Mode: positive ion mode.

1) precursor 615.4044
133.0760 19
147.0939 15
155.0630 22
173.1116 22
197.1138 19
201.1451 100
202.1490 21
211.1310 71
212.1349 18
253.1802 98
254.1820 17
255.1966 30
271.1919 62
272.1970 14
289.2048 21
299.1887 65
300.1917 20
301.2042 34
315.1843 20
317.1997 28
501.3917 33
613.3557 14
Small ions: 133.0760 C8H9N2+. Elutes at 5.8 min.

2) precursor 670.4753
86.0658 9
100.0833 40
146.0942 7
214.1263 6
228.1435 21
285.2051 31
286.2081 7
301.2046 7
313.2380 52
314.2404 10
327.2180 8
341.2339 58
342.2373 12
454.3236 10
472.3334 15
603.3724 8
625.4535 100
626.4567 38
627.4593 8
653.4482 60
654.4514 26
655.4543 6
Losses from the precursor: NH3 to 653.4482, CH3NO to 625.4535. Likely formula C34H60N4O8 ([M+NH4]+, ion C34H64N5O8+). Estimated probability 0.80. Elutes at 5.9 min.

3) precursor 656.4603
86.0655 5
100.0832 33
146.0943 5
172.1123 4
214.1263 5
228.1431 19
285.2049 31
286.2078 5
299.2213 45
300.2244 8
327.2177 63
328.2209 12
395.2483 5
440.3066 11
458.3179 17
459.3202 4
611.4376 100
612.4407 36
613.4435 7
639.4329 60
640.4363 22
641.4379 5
Losses from the precursor: NH3 to 639.4329, CH3NO to 611.4376. Likely formula C33H58N4O8 ([M+NH4]+, ion C33H62N5O8+). Estimated probability 0.72. Elutes at 5.8 min.

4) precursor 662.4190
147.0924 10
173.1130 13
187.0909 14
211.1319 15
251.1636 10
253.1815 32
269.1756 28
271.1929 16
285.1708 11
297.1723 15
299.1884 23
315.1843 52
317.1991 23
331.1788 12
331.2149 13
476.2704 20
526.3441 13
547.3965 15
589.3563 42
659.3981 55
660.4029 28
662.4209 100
Ion formula probably C33H58N4NaO8+. What was isolated is the M+1 isotope of that ion. Estimated probability 0.56. Elutes at 5.8 min.

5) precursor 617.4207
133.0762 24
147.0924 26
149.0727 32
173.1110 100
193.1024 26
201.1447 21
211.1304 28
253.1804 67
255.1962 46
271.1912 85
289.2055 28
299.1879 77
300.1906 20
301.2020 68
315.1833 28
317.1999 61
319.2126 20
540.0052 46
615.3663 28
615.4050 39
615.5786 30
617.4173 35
Small ions: 133.0762 C8H9N2+. Elutes at 6.2 min.

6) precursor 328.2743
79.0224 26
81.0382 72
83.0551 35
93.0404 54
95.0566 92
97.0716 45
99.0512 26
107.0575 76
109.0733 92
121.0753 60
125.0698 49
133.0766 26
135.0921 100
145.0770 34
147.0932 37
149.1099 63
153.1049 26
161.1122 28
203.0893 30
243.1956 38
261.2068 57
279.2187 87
Small ions: 135.0921 C8H11N2+, 121.0753 C7H9N2+. Elutes at 5.9 min.

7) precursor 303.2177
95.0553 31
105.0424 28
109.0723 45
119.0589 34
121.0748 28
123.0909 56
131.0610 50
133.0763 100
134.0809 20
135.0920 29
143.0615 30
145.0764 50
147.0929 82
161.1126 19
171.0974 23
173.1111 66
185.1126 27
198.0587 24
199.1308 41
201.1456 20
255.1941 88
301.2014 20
Small ions: 145.0764 C9H9N2+, 133.0763 C8H9N2+, 123.0909 C7H11N2+. Elutes at 6.0 min.

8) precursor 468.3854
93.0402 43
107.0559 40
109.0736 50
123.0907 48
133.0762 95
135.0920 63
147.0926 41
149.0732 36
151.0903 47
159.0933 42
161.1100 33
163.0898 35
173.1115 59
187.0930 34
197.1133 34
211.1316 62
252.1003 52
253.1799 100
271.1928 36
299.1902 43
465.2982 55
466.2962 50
Small ions: 135.0920 C8H11N2+, 133.0762 C8H9N2+. Elutes at 5.6 min.

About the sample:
Organism or sample type: Agaricus californicus
MS platform: impact HD
Study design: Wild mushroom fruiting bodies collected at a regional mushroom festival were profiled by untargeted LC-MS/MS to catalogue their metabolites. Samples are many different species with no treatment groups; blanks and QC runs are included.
Run details: setting: wild collected, mushroom festival, rural; extract: methanol; material: mushroom fruiting body tissue
Dataset: Mount Pisgah Mushrooms 2019 Samples
